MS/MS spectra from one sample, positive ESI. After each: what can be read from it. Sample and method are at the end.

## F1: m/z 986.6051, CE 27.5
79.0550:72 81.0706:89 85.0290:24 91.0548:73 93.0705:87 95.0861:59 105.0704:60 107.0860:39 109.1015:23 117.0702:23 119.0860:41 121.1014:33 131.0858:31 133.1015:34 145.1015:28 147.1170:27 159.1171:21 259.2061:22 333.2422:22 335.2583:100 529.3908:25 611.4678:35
Small ions: 159.1171 C12H15+, 147.1170 C11H15+, 145.1015 C11H13+, 133.1015 C10H13+, 131.0858 C10H11+, 121.1014 C9H13+, 119.0860 C9H11+, 117.0702 C9H9+, 109.1015 C8H13+, 107.0860 C8H11+, 105.0704 C8H9+, 95.0861 C7H11+, 93.0705 C7H9+, 91.0548 C7H7+, 85.0290 C4H5O2+. Commonly read as 91.0548 (benzyl or tropylium), though other structures fit. No formula scored well. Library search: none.

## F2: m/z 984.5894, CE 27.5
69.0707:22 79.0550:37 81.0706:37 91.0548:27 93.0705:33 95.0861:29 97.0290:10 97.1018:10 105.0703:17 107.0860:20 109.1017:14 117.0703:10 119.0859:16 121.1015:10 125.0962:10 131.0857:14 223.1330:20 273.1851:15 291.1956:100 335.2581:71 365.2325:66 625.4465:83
Small ions: 131.0857 C10H11+, 125.0962 C8H13O+, 121.1015 C9H13+, 119.0859 C9H11+, 117.0703 C9H9+, 109.1017 C8H13+, 107.0860 C8H11+, 105.0703 C8H9+, 97.1018 C7H13+, 97.0290 C5H5O2+, 95.0861 C7H11+, 93.0705 C7H9+, 91.0548 C7H7+. Commonly read as 91.0548 (benzyl or tropylium), though other structures fit. No formula scored well. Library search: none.

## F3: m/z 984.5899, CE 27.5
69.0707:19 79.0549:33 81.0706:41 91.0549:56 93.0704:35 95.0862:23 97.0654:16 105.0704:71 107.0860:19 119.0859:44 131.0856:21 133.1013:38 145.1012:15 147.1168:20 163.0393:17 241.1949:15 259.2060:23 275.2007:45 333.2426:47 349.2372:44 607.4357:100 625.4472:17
Small ions: 147.1168 C11H15+, 145.1012 C11H13+, 133.1013 C10H13+, 131.0856 C10H11+, 119.0859 C9H11+, 107.0860 C8H11+, 105.0704 C8H9+, 97.0654 C6H9O+, 95.0862 C7H11+, 93.0704 C7H9+, 91.0549 C7H7+. Commonly read as 91.0549 (benzyl or tropylium), though other structures fit. No formula scored well. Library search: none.

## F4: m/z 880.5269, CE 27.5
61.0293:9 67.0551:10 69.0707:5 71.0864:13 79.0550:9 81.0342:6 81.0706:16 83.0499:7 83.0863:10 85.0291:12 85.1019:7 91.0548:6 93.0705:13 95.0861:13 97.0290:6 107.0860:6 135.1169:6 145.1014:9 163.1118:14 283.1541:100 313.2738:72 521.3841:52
C43H78NO17+; most likely C43H74O17 as [M+NH4]+. No structure assigned. (p = 0.77).
Assigned peaks: 521.3841 = C31H53O6+; 313.2738 = C19H37O3+; 283.1541 = C15H23O5+; 163.1118 = C11H15O+; 145.1014 = C11H13+; 135.1169 = C10H15+; 107.0860 = C8H11+; 97.0290 = C5H5O2+; 95.0861 = C7H11+; 93.0705 = C7H9+; 91.0548 = C7H7+; 85.1019 = C6H13+; 85.0291 = C4H5O2+; 83.0863 = C6H11+; 83.0499 = C5H7O+; 81.0706 = C6H9+; 81.0342 = C5H5O+; 79.0550 = C6H7+; 71.0864 = C5H11+; 69.0707 = C5H9+; 67.0551 = C5H7+; 61.0293 = C2H5O2+

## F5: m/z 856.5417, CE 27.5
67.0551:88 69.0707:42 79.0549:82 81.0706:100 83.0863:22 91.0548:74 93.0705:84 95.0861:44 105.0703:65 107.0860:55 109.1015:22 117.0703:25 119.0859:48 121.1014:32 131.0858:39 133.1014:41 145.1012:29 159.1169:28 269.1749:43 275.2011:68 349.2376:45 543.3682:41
Small ions: 159.1169 C12H15+, 145.1012 C11H13+, 133.1014 C10H13+, 131.0858 C10H11+, 121.1014 C9H13+, 119.0859 C9H11+, 117.0703 C9H9+, 109.1015 C8H13+, 107.0860 C8H11+, 105.0703 C8H9+, 95.0861 C7H11+, 93.0705 C7H9+, 91.0548 C7H7+. Commonly read as 91.0548 (benzyl or tropylium), though other structures fit. No formula scored well. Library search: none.

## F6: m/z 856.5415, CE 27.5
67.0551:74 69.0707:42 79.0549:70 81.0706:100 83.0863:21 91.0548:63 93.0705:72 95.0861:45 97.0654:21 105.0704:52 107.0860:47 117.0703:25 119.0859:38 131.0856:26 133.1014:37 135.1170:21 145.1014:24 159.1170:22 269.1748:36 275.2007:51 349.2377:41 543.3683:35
Small ions: 159.1170 C12H15+, 145.1014 C11H13+, 135.1170 C10H15+, 133.1014 C10H13+, 131.0856 C10H11+, 119.0859 C9H11+, 117.0703 C9H9+, 107.0860 C8H11+, 105.0704 C8H9+, 97.0654 C6H9O+, 95.0861 C7H11+, 93.0705 C7H9+, 91.0548 C7H7+. Commonly read as 91.0548 (benzyl or tropylium), though other structures fit. No formula scored well. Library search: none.

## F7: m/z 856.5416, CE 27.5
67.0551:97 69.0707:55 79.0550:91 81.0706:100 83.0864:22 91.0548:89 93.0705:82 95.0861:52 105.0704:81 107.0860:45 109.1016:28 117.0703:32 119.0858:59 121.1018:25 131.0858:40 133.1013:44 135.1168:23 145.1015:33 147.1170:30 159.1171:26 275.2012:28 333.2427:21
Small ions: 159.1171 C12H15+, 147.1170 C11H15+, 145.1015 C11H13+, 135.1168 C10H15+, 133.1013 C10H13+, 131.0858 C10H11+, 121.1018 C9H13+, 119.0858 C9H11+, 117.0703 C9H9+, 109.1016 C8H13+, 107.0860 C8H11+, 105.0704 C8H9+, 95.0861 C7H11+, 93.0705 C7H9+, 91.0548 C7H7+. Commonly read as 91.0548 (benzyl or tropylium), though other structures fit. No formula scored well. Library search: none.

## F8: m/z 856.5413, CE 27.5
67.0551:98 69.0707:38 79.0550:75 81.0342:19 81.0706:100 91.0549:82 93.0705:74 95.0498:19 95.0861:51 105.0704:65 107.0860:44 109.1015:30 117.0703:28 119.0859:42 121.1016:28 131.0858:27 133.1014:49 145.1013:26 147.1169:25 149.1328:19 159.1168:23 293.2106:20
Small ions: 159.1168 C12H15+, 149.1328 C11H17+, 147.1169 C11H15+, 145.1013 C11H13+, 133.1014 C10H13+, 131.0858 C10H11+, 121.1016 C9H13+, 119.0859 C9H11+, 117.0703 C9H9+, 109.1015 C8H13+, 107.0860 C8H11+, 105.0704 C8H9+, 95.0861 C7H11+, 95.0498 C6H7O+, 93.0705 C7H9+, 91.0549 C7H7+. Commonly read as 91.0549 (benzyl or tropylium), though other structures fit. No formula scored well. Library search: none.

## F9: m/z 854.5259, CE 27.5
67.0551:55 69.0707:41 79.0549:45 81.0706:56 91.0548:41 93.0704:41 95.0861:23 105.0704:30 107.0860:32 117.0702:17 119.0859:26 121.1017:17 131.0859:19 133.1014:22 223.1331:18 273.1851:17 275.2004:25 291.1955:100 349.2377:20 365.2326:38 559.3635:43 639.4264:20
Small ions: 133.1014 C10H13+, 131.0859 C10H11+, 121.1017 C9H13+, 119.0859 C9H11+, 117.0702 C9H9+, 107.0860 C8H11+, 105.0704 C8H9+, 95.0861 C7H11+, 93.0704 C7H9+, 91.0548 C7H7+. Commonly read as 91.0548 (benzyl or tropylium), though other structures fit. No formula scored well. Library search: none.

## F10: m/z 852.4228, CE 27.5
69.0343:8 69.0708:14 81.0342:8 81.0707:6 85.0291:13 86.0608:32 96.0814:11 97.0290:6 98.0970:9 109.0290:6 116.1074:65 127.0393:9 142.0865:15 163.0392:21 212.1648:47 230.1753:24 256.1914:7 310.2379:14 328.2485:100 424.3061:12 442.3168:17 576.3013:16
Small ions: 142.0865 C7H12NO2+, 127.0393 C6H7O3+, 116.1074 C6H14NO+, 109.0290 C6H5O2+, 98.0970 C6H12N+, 97.0290 C5H5O2+, 96.0814 C6H10N+, 86.0608 C4H8NO+. No formula scored well. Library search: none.

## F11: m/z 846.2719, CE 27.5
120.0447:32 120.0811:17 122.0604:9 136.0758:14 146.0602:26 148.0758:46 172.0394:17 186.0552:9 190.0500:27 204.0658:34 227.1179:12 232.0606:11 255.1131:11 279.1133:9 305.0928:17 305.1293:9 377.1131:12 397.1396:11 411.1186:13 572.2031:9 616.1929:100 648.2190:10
Small ions: 136.0758 C8H10NO+, 122.0604 C7H8NO+, 120.0811 C8H10N+. Commonly read as 120.0811 (phenylalanine immonium), though other structures fit. No formula scored well. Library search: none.

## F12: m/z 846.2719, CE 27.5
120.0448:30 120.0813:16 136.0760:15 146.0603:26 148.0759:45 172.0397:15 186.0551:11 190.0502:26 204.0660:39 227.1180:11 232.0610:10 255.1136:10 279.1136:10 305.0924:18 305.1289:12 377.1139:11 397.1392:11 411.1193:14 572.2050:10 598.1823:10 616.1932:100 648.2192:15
Small ions: 136.0760 C8H10NO+, 120.0813 C8H10N+. Commonly read as 120.0813 (phenylalanine immonium), though other structures fit. No formula scored well. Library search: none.

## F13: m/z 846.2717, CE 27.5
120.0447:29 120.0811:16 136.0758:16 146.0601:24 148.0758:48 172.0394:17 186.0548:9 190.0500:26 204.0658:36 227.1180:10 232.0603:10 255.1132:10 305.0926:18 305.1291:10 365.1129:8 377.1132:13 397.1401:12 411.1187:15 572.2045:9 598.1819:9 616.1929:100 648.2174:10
Small ions: 146.0601 C9H8NO+, 136.0758 C8H10NO+, 120.0811 C8H10N+. Commonly read as 136.0758 (tyrosine immonium), 120.0811 (phenylalanine immonium), though other structures fit. No formula scored well. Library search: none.

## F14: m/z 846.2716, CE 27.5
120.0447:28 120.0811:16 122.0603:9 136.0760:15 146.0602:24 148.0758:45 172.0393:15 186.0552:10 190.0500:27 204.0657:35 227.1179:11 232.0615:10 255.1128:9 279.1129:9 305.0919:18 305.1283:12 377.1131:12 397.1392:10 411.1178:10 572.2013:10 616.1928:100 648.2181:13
Small ions: 136.0760 C8H10NO+, 122.0603 C7H8NO+, 120.0811 C8H10N+. Commonly read as 136.0760 (tyrosine immonium), 120.0811 (phenylalanine immonium), though other structures fit. No formula scored well. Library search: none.

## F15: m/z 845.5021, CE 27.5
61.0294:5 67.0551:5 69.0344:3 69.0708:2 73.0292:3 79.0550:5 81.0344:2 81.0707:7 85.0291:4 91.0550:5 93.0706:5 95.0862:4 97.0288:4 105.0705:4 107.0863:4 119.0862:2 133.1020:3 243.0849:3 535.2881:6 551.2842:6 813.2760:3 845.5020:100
Small ions: 133.1020 C10H13+, 119.0862 C9H11+, 105.0705 C8H9+, 97.0288 C5H5O2+, 95.0862 C7H11+, 93.0706 C7H9+, 85.0291 C4H5O2+. No formula scored well. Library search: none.

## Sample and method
Species named by the depositors: Perilla frutescens
MS platform: Q Exactive
Study: Reference metabolome of Perilla frutescens, several tissues, redundant spectra removed
